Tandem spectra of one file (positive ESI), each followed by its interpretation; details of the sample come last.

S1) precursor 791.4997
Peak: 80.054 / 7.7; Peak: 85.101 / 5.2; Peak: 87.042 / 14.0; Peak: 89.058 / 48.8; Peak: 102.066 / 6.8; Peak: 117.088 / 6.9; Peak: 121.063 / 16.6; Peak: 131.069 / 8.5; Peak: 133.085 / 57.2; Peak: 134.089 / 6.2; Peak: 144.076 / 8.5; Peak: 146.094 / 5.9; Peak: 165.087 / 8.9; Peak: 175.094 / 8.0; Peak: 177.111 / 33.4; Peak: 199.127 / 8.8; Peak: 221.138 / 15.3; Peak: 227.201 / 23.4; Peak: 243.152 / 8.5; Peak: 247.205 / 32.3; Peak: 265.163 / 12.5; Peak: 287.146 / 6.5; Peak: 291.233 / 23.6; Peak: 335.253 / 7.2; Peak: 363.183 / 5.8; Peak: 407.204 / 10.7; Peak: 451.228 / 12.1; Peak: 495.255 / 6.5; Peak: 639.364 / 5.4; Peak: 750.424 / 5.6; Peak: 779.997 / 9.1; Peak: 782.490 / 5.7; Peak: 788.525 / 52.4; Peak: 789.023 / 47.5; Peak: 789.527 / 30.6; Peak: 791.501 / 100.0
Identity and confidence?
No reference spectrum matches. Formula: undetermined. Fragments with one fitting formula: 144.076 C5H10N3O2+, 85.101 C6H13+. RT 6.2 min.

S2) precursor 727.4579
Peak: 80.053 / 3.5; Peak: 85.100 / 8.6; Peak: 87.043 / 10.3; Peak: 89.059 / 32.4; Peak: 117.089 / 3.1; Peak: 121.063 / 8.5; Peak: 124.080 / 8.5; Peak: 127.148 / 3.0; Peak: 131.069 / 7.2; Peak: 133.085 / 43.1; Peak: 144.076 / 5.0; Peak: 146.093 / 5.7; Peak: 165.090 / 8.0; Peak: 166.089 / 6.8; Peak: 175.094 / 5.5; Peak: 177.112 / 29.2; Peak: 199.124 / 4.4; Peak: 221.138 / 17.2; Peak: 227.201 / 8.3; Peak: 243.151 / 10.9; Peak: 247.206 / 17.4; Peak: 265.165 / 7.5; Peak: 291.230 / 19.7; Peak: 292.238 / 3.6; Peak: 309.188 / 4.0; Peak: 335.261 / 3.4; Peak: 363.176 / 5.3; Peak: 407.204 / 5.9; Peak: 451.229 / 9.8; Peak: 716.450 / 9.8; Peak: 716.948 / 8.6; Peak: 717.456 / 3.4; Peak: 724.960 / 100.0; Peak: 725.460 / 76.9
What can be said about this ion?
Ion formula probably C37H68NaO12+. Another ion of the same compound would help confirm this. RT 6.2 min.

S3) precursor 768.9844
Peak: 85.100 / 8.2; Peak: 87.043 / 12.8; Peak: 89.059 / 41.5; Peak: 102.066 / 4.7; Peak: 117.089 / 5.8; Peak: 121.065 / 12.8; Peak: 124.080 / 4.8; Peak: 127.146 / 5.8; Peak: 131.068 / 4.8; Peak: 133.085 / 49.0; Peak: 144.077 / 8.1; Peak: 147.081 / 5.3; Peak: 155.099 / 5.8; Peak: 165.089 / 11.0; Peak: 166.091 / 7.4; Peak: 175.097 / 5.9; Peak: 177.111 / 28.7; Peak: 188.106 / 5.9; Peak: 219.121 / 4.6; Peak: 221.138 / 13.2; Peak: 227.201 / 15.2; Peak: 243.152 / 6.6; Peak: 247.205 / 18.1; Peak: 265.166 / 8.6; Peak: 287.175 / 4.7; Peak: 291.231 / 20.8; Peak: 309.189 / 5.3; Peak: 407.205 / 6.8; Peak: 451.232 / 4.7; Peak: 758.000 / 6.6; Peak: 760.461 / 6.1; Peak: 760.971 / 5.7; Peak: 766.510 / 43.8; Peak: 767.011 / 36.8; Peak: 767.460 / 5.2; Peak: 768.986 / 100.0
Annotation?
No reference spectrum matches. Formula: undetermined. Fragments with one fitting formula: 89.059 C4H9O2+, 87.043 C4H7O2+, 85.100 C6H13+. Often a marker: 89.059 (polyethylene glycol unit); isomers are possible. RT 6.2 min.

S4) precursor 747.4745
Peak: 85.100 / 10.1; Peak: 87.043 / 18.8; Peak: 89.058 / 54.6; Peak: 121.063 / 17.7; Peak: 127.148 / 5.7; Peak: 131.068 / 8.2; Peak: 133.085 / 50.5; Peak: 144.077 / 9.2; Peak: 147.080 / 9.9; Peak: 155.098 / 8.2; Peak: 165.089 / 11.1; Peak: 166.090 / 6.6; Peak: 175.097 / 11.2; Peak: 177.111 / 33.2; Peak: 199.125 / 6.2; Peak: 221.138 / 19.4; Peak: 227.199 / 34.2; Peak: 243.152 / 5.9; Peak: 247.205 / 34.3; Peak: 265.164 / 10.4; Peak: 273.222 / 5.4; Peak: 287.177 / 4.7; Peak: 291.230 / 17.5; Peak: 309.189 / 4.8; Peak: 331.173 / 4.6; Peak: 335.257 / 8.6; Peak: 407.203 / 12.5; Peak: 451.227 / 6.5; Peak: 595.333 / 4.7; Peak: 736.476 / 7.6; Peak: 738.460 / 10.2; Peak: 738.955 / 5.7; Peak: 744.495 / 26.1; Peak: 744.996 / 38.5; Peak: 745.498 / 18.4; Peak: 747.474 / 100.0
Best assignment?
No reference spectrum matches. Formula: undetermined. Fragments with one fitting formula: 127.148 C9H19+, 85.100 C6H13+. RT 6.2 min.

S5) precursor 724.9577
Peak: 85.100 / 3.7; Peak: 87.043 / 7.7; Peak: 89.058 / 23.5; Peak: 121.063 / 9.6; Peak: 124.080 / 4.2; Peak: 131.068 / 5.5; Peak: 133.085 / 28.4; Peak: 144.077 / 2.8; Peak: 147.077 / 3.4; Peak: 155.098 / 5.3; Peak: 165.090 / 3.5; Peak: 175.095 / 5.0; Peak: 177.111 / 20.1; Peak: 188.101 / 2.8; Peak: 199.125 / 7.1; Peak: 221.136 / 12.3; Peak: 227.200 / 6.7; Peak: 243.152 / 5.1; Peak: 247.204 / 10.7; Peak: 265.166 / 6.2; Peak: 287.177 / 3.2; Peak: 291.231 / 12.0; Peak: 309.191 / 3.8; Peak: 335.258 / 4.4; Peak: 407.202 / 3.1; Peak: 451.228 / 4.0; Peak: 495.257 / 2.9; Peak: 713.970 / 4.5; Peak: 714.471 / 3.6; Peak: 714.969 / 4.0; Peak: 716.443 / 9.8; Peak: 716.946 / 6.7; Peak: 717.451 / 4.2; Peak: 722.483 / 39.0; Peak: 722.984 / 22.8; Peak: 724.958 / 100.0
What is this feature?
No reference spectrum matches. Formula: undetermined. Fragments with one fitting formula: 87.043 C4H7O2+, 85.100 C6H13+. RT 6.2 min.

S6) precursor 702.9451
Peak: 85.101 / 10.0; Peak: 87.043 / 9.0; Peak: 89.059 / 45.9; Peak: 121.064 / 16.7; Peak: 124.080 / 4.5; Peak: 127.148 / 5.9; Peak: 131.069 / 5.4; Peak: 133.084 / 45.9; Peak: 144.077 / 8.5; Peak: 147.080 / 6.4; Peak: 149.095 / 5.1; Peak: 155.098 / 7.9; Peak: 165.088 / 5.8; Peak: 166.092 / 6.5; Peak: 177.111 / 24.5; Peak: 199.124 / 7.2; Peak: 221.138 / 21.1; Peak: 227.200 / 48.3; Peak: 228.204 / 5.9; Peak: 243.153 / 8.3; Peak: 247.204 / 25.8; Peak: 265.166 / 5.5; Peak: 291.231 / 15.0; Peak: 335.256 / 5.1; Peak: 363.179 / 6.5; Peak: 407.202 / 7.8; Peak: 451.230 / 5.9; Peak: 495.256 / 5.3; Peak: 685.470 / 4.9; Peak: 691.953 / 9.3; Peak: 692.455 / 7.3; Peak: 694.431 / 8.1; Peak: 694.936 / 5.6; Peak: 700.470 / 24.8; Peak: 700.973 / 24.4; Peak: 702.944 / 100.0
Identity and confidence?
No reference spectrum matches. Formula: undetermined. Fragments with one fitting formula: 127.148 C9H19+, 89.059 C4H9O2+, 85.101 C6H13+. Often a marker: 89.059 (polyethylene glycol unit); isomers are possible. RT 6.2 min.

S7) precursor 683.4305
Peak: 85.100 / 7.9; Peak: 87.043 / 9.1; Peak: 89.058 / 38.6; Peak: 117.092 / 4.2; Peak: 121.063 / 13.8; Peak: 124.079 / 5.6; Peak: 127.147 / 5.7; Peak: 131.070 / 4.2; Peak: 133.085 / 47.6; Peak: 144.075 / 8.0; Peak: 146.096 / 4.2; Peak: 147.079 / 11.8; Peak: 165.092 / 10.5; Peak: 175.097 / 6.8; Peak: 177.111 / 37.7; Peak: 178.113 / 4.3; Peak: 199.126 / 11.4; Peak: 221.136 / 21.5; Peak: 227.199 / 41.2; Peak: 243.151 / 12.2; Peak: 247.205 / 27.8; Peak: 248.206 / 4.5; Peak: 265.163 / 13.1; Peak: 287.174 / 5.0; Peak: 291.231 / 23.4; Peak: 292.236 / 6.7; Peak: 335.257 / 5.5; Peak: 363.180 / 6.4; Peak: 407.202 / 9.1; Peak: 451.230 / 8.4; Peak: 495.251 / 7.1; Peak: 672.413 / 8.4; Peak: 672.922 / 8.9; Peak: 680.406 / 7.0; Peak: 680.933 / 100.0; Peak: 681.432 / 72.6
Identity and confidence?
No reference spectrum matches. Formula: undetermined. Fragments with one fitting formula: 127.147 C9H19+, 87.043 C4H7O2+, 85.100 C6H13+. RT 6.2 min.

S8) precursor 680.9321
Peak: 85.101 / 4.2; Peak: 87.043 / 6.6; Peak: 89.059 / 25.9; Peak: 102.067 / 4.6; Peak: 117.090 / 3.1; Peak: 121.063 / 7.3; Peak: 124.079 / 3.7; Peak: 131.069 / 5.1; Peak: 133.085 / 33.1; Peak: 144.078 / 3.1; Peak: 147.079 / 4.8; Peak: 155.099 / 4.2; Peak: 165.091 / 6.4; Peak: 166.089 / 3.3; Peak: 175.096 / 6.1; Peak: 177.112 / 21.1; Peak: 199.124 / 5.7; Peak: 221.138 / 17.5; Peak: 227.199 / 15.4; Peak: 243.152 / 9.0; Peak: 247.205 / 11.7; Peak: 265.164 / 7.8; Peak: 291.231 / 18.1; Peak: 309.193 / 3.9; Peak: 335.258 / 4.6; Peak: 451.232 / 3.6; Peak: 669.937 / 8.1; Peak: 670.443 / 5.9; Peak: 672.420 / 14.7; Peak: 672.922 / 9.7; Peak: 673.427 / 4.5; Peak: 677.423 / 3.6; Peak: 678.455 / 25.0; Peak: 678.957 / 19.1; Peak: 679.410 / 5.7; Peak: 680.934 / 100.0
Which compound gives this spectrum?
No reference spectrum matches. Formula: undetermined. Fragments with one fitting formula: 89.059 C4H9O2+, 85.101 C6H13+. Often a marker: 89.059 (polyethylene glycol unit); isomers are possible. RT 6.2 min.

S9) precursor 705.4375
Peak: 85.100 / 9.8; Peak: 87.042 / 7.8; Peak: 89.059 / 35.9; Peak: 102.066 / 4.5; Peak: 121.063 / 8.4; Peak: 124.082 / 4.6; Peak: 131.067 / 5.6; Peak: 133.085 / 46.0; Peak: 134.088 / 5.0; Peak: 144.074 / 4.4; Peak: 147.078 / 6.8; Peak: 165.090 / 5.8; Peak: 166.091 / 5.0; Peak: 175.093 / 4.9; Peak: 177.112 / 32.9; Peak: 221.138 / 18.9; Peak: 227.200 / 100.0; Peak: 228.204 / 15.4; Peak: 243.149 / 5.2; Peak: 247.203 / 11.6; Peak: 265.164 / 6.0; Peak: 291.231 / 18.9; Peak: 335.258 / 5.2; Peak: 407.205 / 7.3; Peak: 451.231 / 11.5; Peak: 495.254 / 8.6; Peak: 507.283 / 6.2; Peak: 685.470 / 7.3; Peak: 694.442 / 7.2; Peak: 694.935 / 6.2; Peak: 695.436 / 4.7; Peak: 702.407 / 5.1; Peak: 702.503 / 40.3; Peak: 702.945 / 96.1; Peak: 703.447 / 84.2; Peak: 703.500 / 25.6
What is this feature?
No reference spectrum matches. Formula: undetermined. Fragments with one fitting formula: 89.059 C4H9O2+, 85.100 C6H13+. Often a marker: 89.059 (polyethylene glycol unit); isomers are possible. RT 6.2 min.

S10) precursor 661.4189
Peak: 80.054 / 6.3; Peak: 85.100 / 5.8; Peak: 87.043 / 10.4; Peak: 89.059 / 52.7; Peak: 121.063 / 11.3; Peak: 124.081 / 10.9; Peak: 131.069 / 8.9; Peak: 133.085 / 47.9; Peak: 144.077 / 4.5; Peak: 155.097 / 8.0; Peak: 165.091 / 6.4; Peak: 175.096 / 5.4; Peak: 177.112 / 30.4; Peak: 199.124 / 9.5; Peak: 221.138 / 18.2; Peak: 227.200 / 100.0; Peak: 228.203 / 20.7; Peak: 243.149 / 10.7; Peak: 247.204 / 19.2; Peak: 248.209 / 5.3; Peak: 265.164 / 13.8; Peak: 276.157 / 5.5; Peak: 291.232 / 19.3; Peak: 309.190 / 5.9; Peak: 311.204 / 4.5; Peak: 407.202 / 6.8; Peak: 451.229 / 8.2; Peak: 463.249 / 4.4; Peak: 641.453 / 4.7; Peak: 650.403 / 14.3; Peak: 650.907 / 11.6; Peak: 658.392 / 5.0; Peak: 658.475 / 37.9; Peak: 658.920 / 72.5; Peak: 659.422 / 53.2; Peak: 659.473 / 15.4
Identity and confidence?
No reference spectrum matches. Formula: undetermined. Fragments with one fitting formula: 89.059 C4H9O2+, 87.043 C4H7O2+, 85.100 C6H13+. Often a marker: 89.059 (polyethylene glycol unit); isomers are possible. RT 6.2 min.

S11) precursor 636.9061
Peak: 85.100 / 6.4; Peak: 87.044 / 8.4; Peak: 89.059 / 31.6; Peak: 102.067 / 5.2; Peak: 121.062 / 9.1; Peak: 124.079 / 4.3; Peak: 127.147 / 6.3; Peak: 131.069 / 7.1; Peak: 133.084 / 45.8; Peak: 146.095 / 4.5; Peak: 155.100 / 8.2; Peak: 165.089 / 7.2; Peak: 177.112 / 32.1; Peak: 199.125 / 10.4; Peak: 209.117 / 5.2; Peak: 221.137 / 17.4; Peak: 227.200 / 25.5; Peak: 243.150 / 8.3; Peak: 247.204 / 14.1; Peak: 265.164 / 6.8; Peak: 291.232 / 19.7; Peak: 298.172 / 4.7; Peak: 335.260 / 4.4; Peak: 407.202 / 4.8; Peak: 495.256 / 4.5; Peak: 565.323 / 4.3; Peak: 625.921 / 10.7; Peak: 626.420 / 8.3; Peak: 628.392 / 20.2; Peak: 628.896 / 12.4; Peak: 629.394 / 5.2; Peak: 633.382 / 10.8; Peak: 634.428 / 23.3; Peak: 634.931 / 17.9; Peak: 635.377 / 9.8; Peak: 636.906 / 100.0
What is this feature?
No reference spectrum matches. Formula: undetermined. Fragments with one fitting formula: 146.095 C10H12N+, 89.059 C4H9O2+, 87.044 C4H7O2+. Often a marker: 89.059 (polyethylene glycol unit); isomers are possible. RT 6.2 min.

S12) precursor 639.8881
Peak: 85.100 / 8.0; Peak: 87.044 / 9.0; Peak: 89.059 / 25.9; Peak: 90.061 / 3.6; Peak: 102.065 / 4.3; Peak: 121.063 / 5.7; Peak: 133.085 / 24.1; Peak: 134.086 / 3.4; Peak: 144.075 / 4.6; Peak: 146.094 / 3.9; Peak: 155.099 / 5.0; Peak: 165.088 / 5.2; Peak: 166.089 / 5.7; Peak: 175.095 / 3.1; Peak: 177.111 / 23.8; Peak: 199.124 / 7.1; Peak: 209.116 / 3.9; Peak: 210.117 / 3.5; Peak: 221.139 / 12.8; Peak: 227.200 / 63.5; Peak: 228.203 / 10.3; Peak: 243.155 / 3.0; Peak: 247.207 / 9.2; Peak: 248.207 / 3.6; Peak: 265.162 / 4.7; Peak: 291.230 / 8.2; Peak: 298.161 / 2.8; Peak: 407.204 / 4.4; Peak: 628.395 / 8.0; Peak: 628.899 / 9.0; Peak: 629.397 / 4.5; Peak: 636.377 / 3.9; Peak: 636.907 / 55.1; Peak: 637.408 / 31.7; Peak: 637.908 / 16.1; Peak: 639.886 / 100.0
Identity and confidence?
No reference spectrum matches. Formula: undetermined. Fragments with one fitting formula: 102.065 C3H8N3O+, 89.059 C4H9O2+, 87.044 C4H7O2+, 85.100 C6H13+. Often a marker: 89.059 (polyethylene glycol unit); isomers are possible. RT 6.2 min.

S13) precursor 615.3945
Peak: 89.059 / 14.9 C4H9O2+; Peak: 121.063 / 7.0; Peak: 127.147 / 3.1; Peak: 131.068 / 3.1; Peak: 133.085 / 18.9 C6H13O3+; Peak: 165.091 / 4.1 C10H13O2+; Peak: 177.113 / 8.3; Peak: 221.140 / 5.4; Peak: 227.200 / 100.0 C14H27O2+; Peak: 228.204 / 14.0; Peak: 243.154 / 3.3; Peak: 247.205 / 7.0 C17H27O+; Peak: 291.232 / 6.0 C19H31O2+; Peak: 597.419 / 13.1; Peak: 598.427 / 3.1; Peak: 604.402 / 3.5; Peak: 606.380 / 7.3; Peak: 606.878 / 4.9; Peak: 612.418 / 7.1; Peak: 612.913 / 3.4; Peak: 613.424 / 3.3; Peak: 615.394 / 21.3 precursor
Best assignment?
Ion formula probably C29H59O13+. Confidence 0.53. RT 6.3 min.

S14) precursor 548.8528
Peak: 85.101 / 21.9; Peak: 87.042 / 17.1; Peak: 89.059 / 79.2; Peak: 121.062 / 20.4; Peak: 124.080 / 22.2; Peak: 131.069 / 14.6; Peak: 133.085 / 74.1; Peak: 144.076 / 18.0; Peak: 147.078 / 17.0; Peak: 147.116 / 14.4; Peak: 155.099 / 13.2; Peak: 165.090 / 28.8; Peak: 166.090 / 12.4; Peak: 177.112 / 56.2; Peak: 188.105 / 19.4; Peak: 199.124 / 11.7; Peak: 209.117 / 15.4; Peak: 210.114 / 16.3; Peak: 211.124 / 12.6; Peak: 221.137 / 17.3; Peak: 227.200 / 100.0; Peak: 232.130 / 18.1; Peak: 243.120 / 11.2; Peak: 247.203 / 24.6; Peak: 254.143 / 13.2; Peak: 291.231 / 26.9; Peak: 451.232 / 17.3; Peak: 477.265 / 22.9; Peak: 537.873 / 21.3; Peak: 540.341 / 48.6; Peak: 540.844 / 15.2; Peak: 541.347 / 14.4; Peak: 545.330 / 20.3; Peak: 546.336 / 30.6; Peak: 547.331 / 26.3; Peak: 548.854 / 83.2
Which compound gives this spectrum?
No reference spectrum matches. Formula: undetermined. Fragments with one fitting formula: 147.116 C11H15+, 144.076 C5H10N3O2+, 89.059 C4H9O2+, 85.101 C6H13+. Often a marker: 89.059 (polyethylene glycol unit); isomers are possible. RT 6.3 min.

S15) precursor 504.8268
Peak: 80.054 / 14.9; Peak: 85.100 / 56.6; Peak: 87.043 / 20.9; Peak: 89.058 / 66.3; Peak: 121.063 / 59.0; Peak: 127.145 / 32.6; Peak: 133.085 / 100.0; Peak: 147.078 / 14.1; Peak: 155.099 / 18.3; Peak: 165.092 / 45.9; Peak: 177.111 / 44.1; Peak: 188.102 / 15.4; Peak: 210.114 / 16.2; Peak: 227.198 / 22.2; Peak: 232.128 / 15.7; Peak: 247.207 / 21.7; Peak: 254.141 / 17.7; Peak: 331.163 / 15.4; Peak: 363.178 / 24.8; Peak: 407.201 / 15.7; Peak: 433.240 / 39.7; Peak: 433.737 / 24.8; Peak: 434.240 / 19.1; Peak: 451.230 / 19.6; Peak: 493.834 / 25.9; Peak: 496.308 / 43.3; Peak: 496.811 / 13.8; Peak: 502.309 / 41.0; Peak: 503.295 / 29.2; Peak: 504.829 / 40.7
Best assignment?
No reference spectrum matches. Formula: undetermined. Fragments with one fitting formula: 165.092 C10H13O2+, 85.100 C6H13+. RT 6.3 min.

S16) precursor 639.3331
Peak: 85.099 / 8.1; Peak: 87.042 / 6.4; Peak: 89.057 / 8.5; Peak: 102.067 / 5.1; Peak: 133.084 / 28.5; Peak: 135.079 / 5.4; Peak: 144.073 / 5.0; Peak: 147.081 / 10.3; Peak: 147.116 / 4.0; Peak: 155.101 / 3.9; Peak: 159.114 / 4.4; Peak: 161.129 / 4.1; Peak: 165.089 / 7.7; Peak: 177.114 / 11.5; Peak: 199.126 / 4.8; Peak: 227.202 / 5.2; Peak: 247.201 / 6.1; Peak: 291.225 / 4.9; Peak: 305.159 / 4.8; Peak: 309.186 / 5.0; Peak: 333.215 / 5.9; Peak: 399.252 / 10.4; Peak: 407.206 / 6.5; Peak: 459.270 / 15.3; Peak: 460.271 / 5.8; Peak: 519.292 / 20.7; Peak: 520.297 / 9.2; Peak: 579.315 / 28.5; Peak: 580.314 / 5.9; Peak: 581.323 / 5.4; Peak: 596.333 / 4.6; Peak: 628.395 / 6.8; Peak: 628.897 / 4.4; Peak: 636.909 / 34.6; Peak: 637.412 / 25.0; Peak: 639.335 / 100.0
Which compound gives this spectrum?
Ion formula probably C31H52NaO12+. This scan alone may not settle the call. RT 6.3 min.

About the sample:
Sample origin: Homo sapiens
Mass spectrometer: maXis
Preparation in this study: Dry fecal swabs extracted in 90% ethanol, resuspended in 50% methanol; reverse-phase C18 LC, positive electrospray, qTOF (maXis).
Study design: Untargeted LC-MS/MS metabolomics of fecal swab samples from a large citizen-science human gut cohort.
Clinical group: unhealthy (not otherwise specified)
Extract: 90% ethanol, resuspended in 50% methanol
Material: feces
Project: AmericanGut3K dataset
